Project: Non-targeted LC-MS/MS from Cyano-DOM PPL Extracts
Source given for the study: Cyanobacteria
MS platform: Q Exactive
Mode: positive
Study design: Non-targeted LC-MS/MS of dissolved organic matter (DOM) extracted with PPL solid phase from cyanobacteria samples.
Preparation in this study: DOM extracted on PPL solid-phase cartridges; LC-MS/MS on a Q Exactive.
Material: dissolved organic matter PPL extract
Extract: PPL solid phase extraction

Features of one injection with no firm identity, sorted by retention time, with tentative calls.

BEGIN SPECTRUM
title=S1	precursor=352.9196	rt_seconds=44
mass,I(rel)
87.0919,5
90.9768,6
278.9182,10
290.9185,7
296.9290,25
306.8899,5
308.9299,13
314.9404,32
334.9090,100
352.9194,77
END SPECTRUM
Reads as inorganic or metal-containing ion. Confidence 0.65.

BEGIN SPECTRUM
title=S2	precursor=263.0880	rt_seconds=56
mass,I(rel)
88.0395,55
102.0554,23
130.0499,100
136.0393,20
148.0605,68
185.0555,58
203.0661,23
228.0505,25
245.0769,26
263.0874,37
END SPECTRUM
Ion C9H15N2O7+, likely [M+H]+ of C9H14N2O7; structure open. Confidence 1.00.
Chance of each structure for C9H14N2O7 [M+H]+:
  0.30 Asp-Glu, NC(CC(=O)O)C(=O)NC(CCC(=O)O)C(=O)O
  0.70 other
Peak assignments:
  m/z 88.0395 C3H6NO2+
  m/z 102.0554 C4H8NO2+
  m/z 130.0499 C5H8NO3+
  m/z 136.0393 C7H6NO2+
  m/z 148.0605 C5H10NO4+
  m/z 185.0555 C7H9N2O4+
  m/z 203.0661 C7H11N2O5+
  m/z 228.0505 C9H10NO6+
  m/z 245.0769 C9H13N2O6+
  m/z 263.0874 precursor

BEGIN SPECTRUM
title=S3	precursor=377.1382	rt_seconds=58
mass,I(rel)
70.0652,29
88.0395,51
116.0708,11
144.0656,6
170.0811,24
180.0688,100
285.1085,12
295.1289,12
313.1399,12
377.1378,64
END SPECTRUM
Tentative formulas, best first: C15H25N2O7S+, score 0.82. If right, neutral C15H24N2O7S, [M+H]+. Assuming C15H25N2O7S+: assigned ions: 313.1399 C14H21N2O6+, 295.1289 C14H19N2O5+, 285.1085 C12H17N2O6+, 180.0688 C6H14NO3S+, 170.0811 C8H12NO3+, 144.0656 C6H10NO3+, 116.0708 C5H10NO2+, 88.0395 C3H6NO2+, 70.0652 C4H8N+.

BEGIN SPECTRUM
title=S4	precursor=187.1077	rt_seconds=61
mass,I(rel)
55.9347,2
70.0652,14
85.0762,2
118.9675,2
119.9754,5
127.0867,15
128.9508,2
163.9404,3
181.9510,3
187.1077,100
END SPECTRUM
Best ion formula, uncertain: C8H15N2O3+. Confidence 0.58.
Peak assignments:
  m/z 70.0652 C4H8N+
  m/z 85.0762 C4H9N2+
  m/z 127.0867 C6H11N2O+
  m/z 187.1077 precursor

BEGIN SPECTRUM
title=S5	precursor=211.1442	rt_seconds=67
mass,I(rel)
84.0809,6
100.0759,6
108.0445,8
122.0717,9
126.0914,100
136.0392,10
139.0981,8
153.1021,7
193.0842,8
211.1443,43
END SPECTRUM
Ion C11H19N2O2+, likely [M+H]+ of C11H18N2O2; structure open. Confidence 0.82.
Chance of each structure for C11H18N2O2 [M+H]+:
  0.17 4-[3-(3-oxobut-1-enylamino)propylamino]but-3-en-2-one, CC(=O)C=CNCCCNC=CC(C)=O
  0.83 other
Peak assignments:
  m/z 84.0809 C5H10N+
  m/z 100.0759 C5H10NO+
  m/z 108.0445 C6H6NO+
  m/z 126.0914 C7H12NO+
  m/z 153.1021 C8H13N2O+
  m/z 211.1443 precursor

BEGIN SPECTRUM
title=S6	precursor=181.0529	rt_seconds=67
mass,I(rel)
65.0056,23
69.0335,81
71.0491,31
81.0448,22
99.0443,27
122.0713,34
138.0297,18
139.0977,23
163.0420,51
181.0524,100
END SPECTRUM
Ion C6H13O4S+, likely [M+H]+ of C6H12O4S; structure open. Confidence 0.78.
Chance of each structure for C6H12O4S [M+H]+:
  0.07 C[S+]([O-])C=CC(O)C(O)CO (in silico)
  0.04 5-(hydroxymethyl)-3-methylsulfanyloxolane-2,4-diol, CSC1C(O)OC(CO)C1O
  0.03 2-(hydroxymethyl)-4-methylsulfanyloxolane-3,4-diol, CSC1(O)COC(CO)C1O
  0.86 other
Peak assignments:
  m/z 65.0056 CH5OS+
  m/z 69.0335 C4H5O+
  m/z 71.0491 C4H7O+
  m/z 99.0443 C5H7O2+
  m/z 163.0420 C6H11O3S+
  m/z 181.0524 precursor

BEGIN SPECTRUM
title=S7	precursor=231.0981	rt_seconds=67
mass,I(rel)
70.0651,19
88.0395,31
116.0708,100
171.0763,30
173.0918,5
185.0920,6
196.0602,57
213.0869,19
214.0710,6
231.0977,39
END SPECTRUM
Likely Aspartyl-proline, NC(CC(=O)O)C(=O)N1CCCC1C(=O)O or a close isomer (C9H14N2O5, [M+H]+). Confidence 0.71.
Chance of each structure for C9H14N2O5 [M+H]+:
  0.71 Aspartyl-proline, NC(CC(=O)O)C(=O)N1CCCC1C(=O)O
  0.29 other
Peak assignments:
  m/z 70.0651 C4H8N+
  m/z 88.0395 C3H6NO2+
  m/z 116.0708 C5H10NO2+
  m/z 171.0763 C7H11N2O3+
  m/z 173.0918 C7H13N2O3+
  m/z 185.0920 C8H13N2O3+
  m/z 196.0602 C9H10NO4+
  m/z 213.0869 C9H13N2O4+
  m/z 214.0710 C9H12NO5+
  m/z 231.0977 precursor

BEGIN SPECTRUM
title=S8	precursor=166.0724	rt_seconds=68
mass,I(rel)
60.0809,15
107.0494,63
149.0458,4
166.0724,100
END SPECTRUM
Ion C6H8N5O+, likely [M+H]+ of C6H7N5O; structure open.

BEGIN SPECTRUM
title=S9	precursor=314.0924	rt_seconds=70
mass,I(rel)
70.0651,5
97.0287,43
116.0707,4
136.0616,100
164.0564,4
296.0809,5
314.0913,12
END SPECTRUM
Ion C11H16N5O4S+, likely [M+H]+ of C11H15N5O4S; structure open. Confidence 0.98.
Chance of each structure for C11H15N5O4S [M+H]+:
  0.30 5'-Deoxy-5'-(methylsulfinyl)adenosine, C[S+]([O-])CC1OC(n2cnc3c(N)ncnc32)C(O)C1O
  0.70 other
Peak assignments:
  m/z 70.0651 C4H8N+
  m/z 97.0287 C5H5O2+
  m/z 116.0707 C5H10NO2+
  m/z 136.0616 C5H6N5+
  m/z 164.0564 C6H6N5O+
  m/z 296.0809 C11H14N5O3S+
  m/z 314.0913 precursor

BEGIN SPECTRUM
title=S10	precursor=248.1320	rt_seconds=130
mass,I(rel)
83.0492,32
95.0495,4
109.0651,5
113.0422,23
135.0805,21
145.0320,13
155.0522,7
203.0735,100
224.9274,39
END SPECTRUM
Best ion formula, uncertain: C11H22NO3S+. Confidence 0.80.
Peak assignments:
  m/z 83.0492 C5H7O+
  m/z 95.0495 C6H7O+
  m/z 109.0651 C7H9O+
  m/z 113.0422 C6H9S+
  m/z 135.0805 C9H11O+
  m/z 145.0320 C6H9O2S+
  m/z 155.0522 C8H11OS+
  m/z 203.0735 C9H15O3S+

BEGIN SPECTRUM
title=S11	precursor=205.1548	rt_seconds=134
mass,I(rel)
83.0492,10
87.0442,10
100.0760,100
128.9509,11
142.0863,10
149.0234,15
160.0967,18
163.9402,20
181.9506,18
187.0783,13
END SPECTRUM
Best ion formula, uncertain: C9H21N2O3+. Confidence 0.76.
Peak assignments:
  m/z 83.0492 C5H7O+
  m/z 87.0442 C4H7O2+
  m/z 100.0760 C5H10NO+
  m/z 142.0863 C7H12NO2+
  m/z 160.0967 C7H14NO3+

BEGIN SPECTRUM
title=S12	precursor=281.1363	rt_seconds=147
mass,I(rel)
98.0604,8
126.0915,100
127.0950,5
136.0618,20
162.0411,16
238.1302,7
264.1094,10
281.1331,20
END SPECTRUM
Tentative formulas, best first: C11H17N6O3+, score 0.76; C11H25N2O2S2+, score 0.09. If right, neutral C11H16N6O3, [M+H]+. Assuming C11H17N6O3+: fragments: 264.1094 C11H14N5O3+, 238.1302 C10H16N5O2+, 162.0411 C6H4N5O+, 136.0618 C5H6N5+, 126.0915 C7H12NO+, 98.0604 C5H8NO+.

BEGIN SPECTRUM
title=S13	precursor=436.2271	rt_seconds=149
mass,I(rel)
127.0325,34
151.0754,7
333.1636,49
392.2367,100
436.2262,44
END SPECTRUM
Tentative formulas, best first: C22H34N3O4S+, score 0.68. If right, neutral C22H33N3O4S, [M+H]+. Assuming C22H34N3O4S+: fragments: 392.2367 C21H34N3O2S+, 333.1636 C18H25N2O2S+, 151.0754 C9H11O2+, 127.0325 C5H7N2S+. Neutral losses: CO2 to 392.2367.

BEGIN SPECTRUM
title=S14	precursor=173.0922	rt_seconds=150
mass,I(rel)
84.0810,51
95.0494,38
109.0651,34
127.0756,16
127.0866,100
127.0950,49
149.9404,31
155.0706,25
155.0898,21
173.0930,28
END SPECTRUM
Ion C7H13N2O3+, likely [M+H]+ of C7H12N2O3; structure open. Likely class: Carboxylic acids and derivatives. Confidence 0.83.
Peak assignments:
  m/z 84.0810 C5H10N+
  m/z 95.0494 C6H7O+
  m/z 127.0866 C6H11N2O+
  m/z 173.0930 precursor

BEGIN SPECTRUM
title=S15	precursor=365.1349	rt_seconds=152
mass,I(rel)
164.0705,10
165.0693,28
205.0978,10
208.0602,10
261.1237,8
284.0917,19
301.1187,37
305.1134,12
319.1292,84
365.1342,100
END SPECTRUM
Ion C17H21N2O7+, likely [M+H]+ of C17H20N2O7; structure open. Confidence 0.84.
Peak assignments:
  m/z 164.0705 C9H10NO2+
  m/z 165.0693 C13H9+
  m/z 205.0978 C11H13N2O2+
  m/z 208.0602 C10H10NO4+
  m/z 261.1237 C14H17N2O3+
  m/z 284.0917 C16H14NO4+
  m/z 301.1187 C16H17N2O4+
  m/z 305.1134 C15H17N2O5+
  m/z 319.1292 C16H19N2O5+
  m/z 365.1342 precursor

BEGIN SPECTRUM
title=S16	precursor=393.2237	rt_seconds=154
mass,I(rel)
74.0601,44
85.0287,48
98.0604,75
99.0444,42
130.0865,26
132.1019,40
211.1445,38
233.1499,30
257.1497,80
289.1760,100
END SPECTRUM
Tentative formulas, best first: C17H33N2O8+, score 0.67. Assuming C17H33N2O8+: fragments: 289.1760 C13H25N2O5+, 257.1497 C12H21N2O4+, 233.1499 C10H21N2O4+, 211.1445 C11H19N2O2+, 132.1019 C6H14NO2+, 130.0865 C6H12NO2+, 99.0444 C5H7O2+, 98.0604 C5H8NO+, 85.0287 C4H5O2+, 74.0601 C3H8NO+.

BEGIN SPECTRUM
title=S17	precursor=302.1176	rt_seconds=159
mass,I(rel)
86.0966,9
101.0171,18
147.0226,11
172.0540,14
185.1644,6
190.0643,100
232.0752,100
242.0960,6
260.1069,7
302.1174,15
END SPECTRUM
Ion C12H20N3O4S+, likely [M+H]+ of C12H19N3O4S; structure open. Confidence 0.84.
Peak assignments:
  m/z 86.0966 C5H12N+
  m/z 101.0171 C3H5N2S+
  m/z 172.0540 C6H10N3OS+
  m/z 190.0643 C6H12N3O2S+
  m/z 232.0752 C8H14N3O3S+
  m/z 242.0960 C10H16N3O2S+
  m/z 260.1069 C10H18N3O3S+
  m/z 302.1174 precursor

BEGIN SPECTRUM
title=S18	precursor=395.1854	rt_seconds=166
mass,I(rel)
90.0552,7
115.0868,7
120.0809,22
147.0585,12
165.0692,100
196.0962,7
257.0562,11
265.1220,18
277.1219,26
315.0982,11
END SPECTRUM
Tentative formulas, best first: C16H31N2O7S+, score 0.77. Assuming C16H31N2O7S+: assigned ions: 277.1219 C11H21N2O4S+, 265.1220 C10H21N2O4S+, 196.0962 C10H14NO3+, 147.0585 C5H11N2OS+, 120.0809 C8H10N+, 115.0868 C5H11N2O+, 90.0552 C3H8NO2+.

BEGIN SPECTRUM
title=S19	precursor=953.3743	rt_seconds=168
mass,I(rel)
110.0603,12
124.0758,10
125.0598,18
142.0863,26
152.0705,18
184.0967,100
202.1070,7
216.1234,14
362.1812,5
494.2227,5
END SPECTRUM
Small ions: 152.0705 C8H10NO2+, 142.0863 C7H12NO2+, 125.0598 C7H9O2+, 124.0758 C7H10NO+, 110.0603 C6H8NO+.

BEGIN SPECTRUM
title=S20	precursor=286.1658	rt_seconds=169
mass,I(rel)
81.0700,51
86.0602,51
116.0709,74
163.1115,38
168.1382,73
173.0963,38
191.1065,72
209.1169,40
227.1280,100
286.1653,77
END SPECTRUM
Best ion formula, uncertain: C14H24NO5+. Confidence 0.77.
Peak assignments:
  m/z 81.0700 C6H9+
  m/z 163.1115 C11H15O+
  m/z 168.1382 C10H18NO+
  m/z 173.0963 C12H13O+
  m/z 191.1065 C12H15O2+
  m/z 209.1169 C12H17O3+
  m/z 227.1280 C12H19O4+
  m/z 286.1653 precursor

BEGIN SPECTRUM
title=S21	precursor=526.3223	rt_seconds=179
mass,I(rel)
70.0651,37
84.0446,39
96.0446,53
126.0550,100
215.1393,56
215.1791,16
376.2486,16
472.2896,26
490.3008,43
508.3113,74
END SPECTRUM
Best ion formula, uncertain: C24H48NO11+. Confidence 0.65.
Peak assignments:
  m/z 70.0651 C4H8N+
  m/z 84.0446 C4H6NO+
  m/z 96.0446 C5H6NO+
  m/z 126.0550 C6H8NO2+
  m/z 215.1791 C16H23+
  m/z 376.2486 C22H34NO4+
  m/z 472.2896 C24H42NO8+
  m/z 490.3008 C24H44NO9+
  m/z 508.3113 C24H46NO10+

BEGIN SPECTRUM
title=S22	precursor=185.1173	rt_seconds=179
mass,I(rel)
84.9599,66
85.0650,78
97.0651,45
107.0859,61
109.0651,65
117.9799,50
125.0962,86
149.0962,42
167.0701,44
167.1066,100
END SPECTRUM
Ion C10H17O3+, likely [M+H]+ of C10H16O3; structure open. Confidence 0.77.
Peak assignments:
  m/z 85.0650 C5H9O+
  m/z 97.0651 C6H9O+
  m/z 107.0859 C8H11+
  m/z 109.0651 C7H9O+
  m/z 125.0962 C8H13O+
  m/z 149.0962 C10H13O+
  m/z 167.1066 C10H15O2+

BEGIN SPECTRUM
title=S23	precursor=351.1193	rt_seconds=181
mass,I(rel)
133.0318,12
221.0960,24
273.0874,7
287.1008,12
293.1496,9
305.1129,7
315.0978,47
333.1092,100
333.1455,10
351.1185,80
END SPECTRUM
Ion C16H19N2O7+, likely [M+H]+ of C16H18N2O7; structure open. A better scan would help confirm this. Confidence 0.84.
Peak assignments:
  m/z 273.0874 C14H13N2O4+
  m/z 287.1008 C12H17NO7+•
  m/z 305.1129 C15H17N2O5+
  m/z 315.0978 C16H15N2O5+
  m/z 333.1092 C16H17N2O6+
  m/z 351.1185 precursor

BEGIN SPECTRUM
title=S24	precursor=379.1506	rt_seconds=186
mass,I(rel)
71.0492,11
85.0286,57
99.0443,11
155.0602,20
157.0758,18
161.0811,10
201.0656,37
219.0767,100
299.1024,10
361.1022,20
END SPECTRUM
Best ion formula, uncertain: C18H23N2O7+. Confidence 0.58.
Peak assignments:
  m/z 71.0492 C4H7O+
  m/z 85.0286 C4H5O2+
  m/z 99.0443 C5H7O2+
  m/z 155.0602 C10H7N2+
  m/z 157.0758 C10H9N2+
  m/z 161.0811 C7H13O4+
  m/z 201.0656 C11H9N2O2+
  m/z 219.0767 C11H11N2O3+
  m/z 299.1024 C16H15N2O4+

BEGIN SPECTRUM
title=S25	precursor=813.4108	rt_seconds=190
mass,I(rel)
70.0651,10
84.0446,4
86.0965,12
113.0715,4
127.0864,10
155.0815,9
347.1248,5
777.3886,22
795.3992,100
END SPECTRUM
Neutral losses: H2O to 795.3992, 2 H2O to 777.3886. Small ions: 155.0815 C7H11N2O2+, 127.0864 C6H11N2O+, 86.0965 C5H12N+, 70.0651 C4H8N+.

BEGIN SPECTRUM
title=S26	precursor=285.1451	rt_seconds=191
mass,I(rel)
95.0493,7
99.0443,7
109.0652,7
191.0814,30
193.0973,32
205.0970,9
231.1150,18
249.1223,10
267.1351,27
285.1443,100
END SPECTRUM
Ion C13H21N2O5+, likely [M+H]+ of C13H20N2O5; structure open. Confidence 0.71.
Peak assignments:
  m/z 95.0493 C6H7O+
  m/z 99.0443 C5H7O2+
  m/z 109.0652 C7H9O+
  m/z 191.0814 C10H11N2O2+
  m/z 193.0973 C10H13N2O2+
  m/z 205.0970 C11H13N2O2+
  m/z 267.1351 C13H19N2O4+
  m/z 285.1443 precursor

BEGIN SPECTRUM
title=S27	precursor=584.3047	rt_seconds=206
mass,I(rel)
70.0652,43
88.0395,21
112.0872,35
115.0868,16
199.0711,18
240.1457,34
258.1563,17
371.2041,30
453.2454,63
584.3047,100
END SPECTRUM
Tentative formulas, best first: C25H42N7O9+, score 0.45. Small ions: 115.0868 C5H11N2O+, 112.0872 C5H10N3+, 88.0395 C3H6NO2+, 70.0652 C4H8N+. Often a marker: 70.0652 (proline immonium); isomers are possible.

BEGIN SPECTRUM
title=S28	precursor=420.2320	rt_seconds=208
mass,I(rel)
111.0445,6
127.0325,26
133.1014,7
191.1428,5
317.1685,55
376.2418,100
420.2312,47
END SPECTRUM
Tentative formulas, best first: C22H34N3O3S+, score 0.62. If right, neutral C22H33N3O3S, [M+H]+. Assuming C22H34N3O3S+: fragments: 376.2418 C21H34N3OS+, 317.1685 C18H25N2OS+, 191.1428 C13H19O+, 133.1014 C10H13+, 127.0325 C5H7N2S+, 111.0445 C6H7O2+. Neutral losses: CO2 to 376.2418.

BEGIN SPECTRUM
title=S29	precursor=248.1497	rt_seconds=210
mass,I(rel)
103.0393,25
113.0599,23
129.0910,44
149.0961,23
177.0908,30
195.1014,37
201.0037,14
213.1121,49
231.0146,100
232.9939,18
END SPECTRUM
Ion C11H22NO5+, likely [M+NH4]+ of C11H18O5; structure open. Confidence 0.93.
Peak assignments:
  m/z 103.0393 C4H7O3+
  m/z 113.0599 C6H9O2+
  m/z 129.0910 C7H13O2+
  m/z 149.0961 C10H13O+
  m/z 177.0908 C11H13O2+
  m/z 195.1014 C11H15O3+
  m/z 213.1121 C11H17O4+

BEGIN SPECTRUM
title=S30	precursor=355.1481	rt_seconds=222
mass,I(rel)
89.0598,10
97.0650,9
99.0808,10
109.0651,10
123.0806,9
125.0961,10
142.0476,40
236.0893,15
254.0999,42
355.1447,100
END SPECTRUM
Tentative formulas, best first: C14H24N2NaO7+, score 0.21. Small ions: 125.0961 C8H13O+, 123.0806 C8H11O+, 109.0651 C7H9O+, 99.0808 C6H11O+, 97.0650 C6H9O+, 89.0598 C4H9O2+. Often a marker: 89.0598 (polyethylene glycol unit); isomers are possible.

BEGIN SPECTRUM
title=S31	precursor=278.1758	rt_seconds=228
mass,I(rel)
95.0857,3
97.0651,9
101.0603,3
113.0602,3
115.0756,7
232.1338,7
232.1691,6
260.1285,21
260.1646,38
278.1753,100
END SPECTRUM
Ion C16H24NO3+, likely [M+H]+ of C16H23NO3; structure open. Confidence 0.83.
Peak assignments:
  m/z 95.0857 C7H11+
  m/z 97.0651 C6H9O+
  m/z 101.0603 C5H9O2+
  m/z 113.0602 C6H9O2+
  m/z 115.0756 C6H11O2+
  m/z 232.1338 C14H18NO2+
  m/z 232.1691 C15H22NO+
  m/z 260.1646 C16H22NO2+
  m/z 278.1753 precursor

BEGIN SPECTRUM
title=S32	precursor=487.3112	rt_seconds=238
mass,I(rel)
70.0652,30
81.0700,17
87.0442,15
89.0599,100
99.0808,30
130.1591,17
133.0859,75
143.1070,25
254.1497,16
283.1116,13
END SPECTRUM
Small ions: 143.1070 C8H15O2+, 133.0859 C6H13O3+, 130.1591 C8H20N+, 99.0808 C6H11O+, 89.0599 C4H9O2+, 87.0442 C4H7O2+, 81.0700 C6H9+, 70.0652 C4H8N+. Often a marker: 133.0859 (polyethylene glycol unit), 89.0599 (polyethylene glycol unit), 70.0652 (proline immonium); isomers are possible.

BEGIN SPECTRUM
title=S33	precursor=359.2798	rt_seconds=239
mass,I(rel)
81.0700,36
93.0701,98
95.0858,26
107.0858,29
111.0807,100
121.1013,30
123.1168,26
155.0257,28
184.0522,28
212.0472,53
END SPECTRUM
Small ions: 123.1168 C9H15+, 121.1013 C9H13+, 111.0807 C7H11O+, 107.0858 C8H11+, 95.0858 C7H11+, 93.0701 C7H9+, 81.0700 C6H9+.

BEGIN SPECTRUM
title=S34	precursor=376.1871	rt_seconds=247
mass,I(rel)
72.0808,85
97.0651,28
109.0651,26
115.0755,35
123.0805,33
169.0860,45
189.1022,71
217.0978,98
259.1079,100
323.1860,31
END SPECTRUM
Best ion formula, uncertain: C19H26N3O5+. Confidence 0.58.
Peak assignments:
  m/z 72.0808 C4H10N+
  m/z 97.0651 C6H9O+
  m/z 109.0651 C7H9O+
  m/z 115.0755 C6H11O2+
  m/z 123.0805 C8H11O+
  m/z 169.0860 C9H13O3+
  m/z 189.1022 C11H13N2O+
  m/z 217.0978 C12H13N2O2+
  m/z 259.1079 C14H15N2O3+
